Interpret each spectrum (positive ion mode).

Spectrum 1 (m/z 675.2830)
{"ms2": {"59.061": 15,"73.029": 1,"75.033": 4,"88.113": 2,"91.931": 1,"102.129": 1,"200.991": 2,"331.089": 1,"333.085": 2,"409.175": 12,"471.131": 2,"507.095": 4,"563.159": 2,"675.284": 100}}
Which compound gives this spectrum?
Tentative composition C33H50NaO9P2+. This ion alone may not settle the call. Eluted at 212 s.

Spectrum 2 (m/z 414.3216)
{"ms2": {"57.071": [11, "C4H9+"],"71.086": [39, "C5H11+"],"85.102": [20, "C6H13+"],"89.060": 46,"93.071": [8, "C7H9+"],"121.065": [59, "C8H9O+"],"133.086": 18,"147.081": [4, "C10H11O+"],"165.091": [28, "C10H13O2+"],"209.117": [6, "C12H17O3+"],"271.154": [100, "C14H23O5+"],"272.158": 12,"397.296": [27, "C23H41O5+ loss of NH3"],"398.300": 7}}
What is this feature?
Ion C23H44NO5+, likely [M+NH4]+ of C23H40O5; structure open. Estimated probability 0.98. Eluted at 213 s.
Ranked candidates for C23H40O5 [M+NH4]+: CCCCCCC(C)(C)c1ccc(OCCOCCOCCOCCO)cc1, p=30%; not listed, p=70%

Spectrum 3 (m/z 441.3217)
{"ms2": {"57.071": [30, "C4H9+"],"59.061": 55,"71.086": [66, "C5H11+"],"85.102": [37, "C6H13+"],"88.113": 39,"89.060": 100,"93.071": [16, "C7H9+"],"121.065": [91, "C8H9O+"],"133.086": 57,"165.092": [42, "C10H13O2+"],"209.118": [17, "C12H17O3+"],"247.205": [17, "C17H27O+"],"291.233": [17, "C19H31O2+"],"315.181": [85, "C16H27O6+"]}}
What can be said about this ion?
[M+H]+ of C25H44O6; a weak lead is CCCCCCC(C)(C)c1ccc(OCCOCCOCCOCCOCCO)cc1 or something close to it. Estimated probability 0.51. Eluted at 213 s.
Ranked candidates for C25H44O6 [M+H]+: CCCCCCC(C)(C)c1ccc(OCCOCCOCCOCCOCCO)cc1, p=19%; CCCCCCCCCc1ccc(OCCOCCOCCOCCOCCO)cc1, p=13%; not listed, p=68%

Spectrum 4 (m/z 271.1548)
{"ms2": {"57.071": [12, "C4H9+"],"89.061": [46, "C4H9O2+"],"91.055": [11, "C7H7+"],"91.932": 7,"93.071": [25, "C7H9+"],"95.050": [9, "C6H7O+"],"103.055": [5, "C8H7+"],"121.065": [100, "C8H9O+"],"122.069": 7,"133.086": [12, "C6H13O3+"],"159.021": 39,"165.092": [19, "C10H13O2+"],"215.084": 14,"271.153": [3, "C14H23O5+ precursor"]}}
Which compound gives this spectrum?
[M+H]+ of C14H22O5; best candidate, uncertain: 2-[2-[2-(2-phenoxyethoxy)ethoxy]ethoxy]ethanol, OCCOCCOCCOCCOc1ccccc1. Estimated probability 0.69. Eluted at 213 s.
Ranked candidates for C14H22O5 [M+H]+: 2-[2-[2-(2-phenoxyethoxy)ethoxy]ethoxy]ethanol, OCCOCCOCCOCCOc1ccccc1, p=69%; not listed, p=31%

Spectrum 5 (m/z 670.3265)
{"ms2": {"57.071": [8, "C4H9+"],"59.061": 38,"73.029": [10, "C3H5O2+"],"83.050": [34, "C5H7O+"],"89.060": 16,"133.086": 8,"175.015": [6, "C6H8O4P+"],"181.027": [47, "C5H10O5P+"],"313.120": [16, "C15H22O5P+"],"367.166": 10,"369.183": [38, "C19H30O5P+"],"597.240": [23, "C29H43O9P2+ loss of C4H11N"],"653.302": [100, "C33H51O9P2+ loss of NH3"],"654.302": 23}}
Which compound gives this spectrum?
Ion C33H54NO9P2+, likely [M+NH4]+ of C33H50O9P2; structure open. A better scan would help confirm this. Estimated probability 0.74. Eluted at 214 s.

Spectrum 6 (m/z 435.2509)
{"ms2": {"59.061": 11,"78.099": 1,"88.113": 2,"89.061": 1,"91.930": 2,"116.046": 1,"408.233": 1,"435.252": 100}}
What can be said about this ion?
By mass alone: 89.061 C4H9O2+, 88.113 C5H14N+, 59.061 C2H7N2+. No formula scored well. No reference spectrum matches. Eluted at 214 s.

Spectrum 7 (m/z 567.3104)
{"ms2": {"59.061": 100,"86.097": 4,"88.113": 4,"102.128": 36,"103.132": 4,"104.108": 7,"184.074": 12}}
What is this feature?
By mass alone: 104.108 C5H14NO+, 102.128 C6H16N+, 59.061 C2H7N2+. No formula scored well. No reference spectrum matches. Eluted at 215 s.

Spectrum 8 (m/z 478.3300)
{"ms2": {"59.061": 10,"71.074": 8,"71.086": [5, "C5H11+"],"86.097": [68, "C5H12N+"],"88.113": [23, "C5H14N+"],"95.086": [7, "C7H11+"],"102.129": [5, "C6H16N+"],"125.000": [20, "C2H6O4P+"],"163.016": [23, "C5H8O4P+"],"181.027": [4, "C5H10O5P+"],"184.074": 7,"337.274": [12, "C21H37O3+"],"419.257": [10, "C21H40O6P+ loss of C3H9N"],"478.330": [100, "C24H49NO6P+ precursor"]}}
Best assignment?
Probably LPC 16:0, C24H50NO7P, as [M+H-H2O]+. Estimated probability 0.79. Eluted at 216 s.

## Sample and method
Organism: Homo sapiens
Acquired on: Q-Exactive
Preparation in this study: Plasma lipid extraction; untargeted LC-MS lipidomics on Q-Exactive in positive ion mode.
Material: plasma
Method: positive mode LC-MS, Q-Exactive
Clinical group: early-stage lung cancer
Title: Systematic analyses of early-stage lung cancer by scRNA-seq and lipidomic reveals aberrant lipid metabolism as detection biomarkers
Tags: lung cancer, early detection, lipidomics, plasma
